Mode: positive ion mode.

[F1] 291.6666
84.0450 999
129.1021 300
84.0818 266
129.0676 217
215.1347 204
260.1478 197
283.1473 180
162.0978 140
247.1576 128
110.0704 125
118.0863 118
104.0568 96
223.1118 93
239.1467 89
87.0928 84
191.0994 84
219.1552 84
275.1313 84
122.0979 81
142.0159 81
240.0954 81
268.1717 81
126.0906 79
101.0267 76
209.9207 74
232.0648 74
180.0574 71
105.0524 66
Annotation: Small ions: 84.0818 C5H10N+, 84.0450 C4H6NO+. Possible markers: 84.0818 (lysine or pipecolate immonium), 84.0450 (glutamate or glutamine fragment). Retention 0.7 min.

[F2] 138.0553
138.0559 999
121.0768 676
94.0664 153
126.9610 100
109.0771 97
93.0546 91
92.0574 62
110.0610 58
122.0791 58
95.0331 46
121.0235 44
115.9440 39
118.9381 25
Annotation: Ion formula C7H8NO2+; adduct and structure open. A better scan would help confirm this. Retention 0.7 min.

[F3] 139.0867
139.0869 999 precursor
121.0763 351 C7H9N2+
109.0770 104
122.0780 21
94.0646 20 C6H8N+
96.0682 19
110.0860 18
108.0680 15
107.0615 13
98.9582 9
111.0525 8
88.0238 8
108.0513 8
126.0442 7
123.0548 6
82.0285 6
Annotation: C7H11N2O+; most likely C7H10N2O as [M+H]+. No structure assigned. A better scan would help confirm this. Confidence 0.86. Retention 0.7 min.

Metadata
Organism listed for the study: Homo sapiens
MS platform: maXis
Strain: Enterococcus faecalis ERV103
Method: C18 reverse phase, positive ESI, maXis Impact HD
Material: culture supernatant
Extract: SPE, 100% methanol elution
Medium: tryptic soy broth
Setting: anaerobic
Title: HMP cultures full set
